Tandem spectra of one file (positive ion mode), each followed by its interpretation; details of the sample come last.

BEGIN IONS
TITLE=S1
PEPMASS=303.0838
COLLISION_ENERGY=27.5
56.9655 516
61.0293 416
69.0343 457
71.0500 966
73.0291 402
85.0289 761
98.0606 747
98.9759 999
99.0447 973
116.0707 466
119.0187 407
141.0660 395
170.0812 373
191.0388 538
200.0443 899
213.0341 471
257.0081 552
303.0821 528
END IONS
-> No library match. No confident formula. Low-mass fragments fit 170.0812 C8H12NO3+, 141.0660 C6H9N2O2+, 116.0707 C5H10NO2+, 99.0447 C5H7O2+, 98.0606 C5H8NO+, 85.0289 C4H5O2+, 73.0291 C3H5O2+.

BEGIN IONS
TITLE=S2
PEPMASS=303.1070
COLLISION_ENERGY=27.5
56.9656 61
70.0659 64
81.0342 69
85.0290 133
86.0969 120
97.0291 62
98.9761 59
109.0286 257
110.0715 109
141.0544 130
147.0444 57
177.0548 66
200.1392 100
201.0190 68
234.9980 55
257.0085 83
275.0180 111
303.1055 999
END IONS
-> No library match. No confident formula. Losses from the precursor: C6H10O5 to 141.0544. Low-mass fragments fit 110.0715 C5H8N3+, 109.0286 C6H5O2+, 97.0291 C5H5O2+, 86.0969 C5H12N+, 85.0290 C4H5O2+, 81.0342 C5H5O+, 70.0659 C4H8N+.

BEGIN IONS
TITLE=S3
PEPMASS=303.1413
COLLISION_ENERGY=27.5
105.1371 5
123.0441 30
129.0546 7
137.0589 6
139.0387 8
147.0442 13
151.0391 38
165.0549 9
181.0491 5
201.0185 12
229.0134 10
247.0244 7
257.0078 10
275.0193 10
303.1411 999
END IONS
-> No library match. Candidate ion formulas, none certain: C12H24NaO7+, score 0.14. Low-mass fragments fit 123.0441 C7H7O2+.

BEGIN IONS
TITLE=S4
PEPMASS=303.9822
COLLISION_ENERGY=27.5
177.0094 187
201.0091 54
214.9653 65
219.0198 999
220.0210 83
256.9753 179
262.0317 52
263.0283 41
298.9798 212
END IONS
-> Reads as metal adduct ion.

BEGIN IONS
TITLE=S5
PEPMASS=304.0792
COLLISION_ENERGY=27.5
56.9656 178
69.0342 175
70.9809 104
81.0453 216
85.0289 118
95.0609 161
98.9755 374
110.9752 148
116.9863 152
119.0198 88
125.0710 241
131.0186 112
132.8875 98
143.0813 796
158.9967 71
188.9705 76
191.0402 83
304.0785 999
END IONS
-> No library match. No confident formula. Low-mass fragments fit 143.0813 C6H11N2O2+, 125.0710 C6H9N2O+, 95.0609 C5H7N2+, 85.0289 C4H5O2+, 81.0453 C4H5N2+, 69.0342 C4H5O+.

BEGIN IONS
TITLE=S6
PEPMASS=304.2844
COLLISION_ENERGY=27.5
56.0503 127 C3H6N+
57.0707 88 C4H9+
58.0659 66 C3H8N+
60.0452 28 C2H6NO+
71.0862 36 C5H11+
74.0607 101 C3H8NO+
85.1018 19 C6H13+
86.0606 19 C4H8NO+
88.0762 384 C4H10NO+
118.0865 66 C5H12NO2+
122.0814 69 C4H12NO3+
256.2633 350 C16H34NO+ (CH4O2 lost)
257.2663 18
286.2737 33 C17H36NO2+ (H2O lost)
304.2842 999 C17H38NO3+ (precursor)
END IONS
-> [M+H]+ of C17H37NO3; a weak lead is N,N-bis(2-hydroxyethyl)tridecan-1-amine oxide, CCCCCCCCCCCCC[N+]([O-])(CCO)CCO or something close to it. Class: Organonitrogen compounds.
Ranked candidates for C17H37NO3 [M+H]+: 0.56 N,N-bis(2-hydroxyethyl)tridecan-1-amine oxide, CCCCCCCCCCCCC[N+]([O-])(CCO)CCO; 0.44 other

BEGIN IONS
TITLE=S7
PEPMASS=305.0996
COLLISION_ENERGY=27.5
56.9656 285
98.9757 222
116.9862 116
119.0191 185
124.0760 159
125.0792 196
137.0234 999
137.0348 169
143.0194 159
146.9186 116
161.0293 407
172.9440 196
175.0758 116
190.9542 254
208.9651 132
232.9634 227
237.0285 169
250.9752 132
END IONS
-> Ion formula probably C14H18NaO6+.

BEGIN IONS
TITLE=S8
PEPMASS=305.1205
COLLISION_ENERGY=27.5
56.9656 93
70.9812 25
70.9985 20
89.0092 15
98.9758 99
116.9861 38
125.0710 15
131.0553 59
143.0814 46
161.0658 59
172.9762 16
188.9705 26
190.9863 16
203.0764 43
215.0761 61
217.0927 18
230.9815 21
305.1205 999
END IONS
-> Likely calcium adduct ion: CaC11H25N2O3S+.

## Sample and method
Species named by the depositors: Stachyurus yunnanensis
MS platform: Q Exactive
Study: Reference metabolome of Stachyurus yunnanensis, several tissues, redundant spectra removed
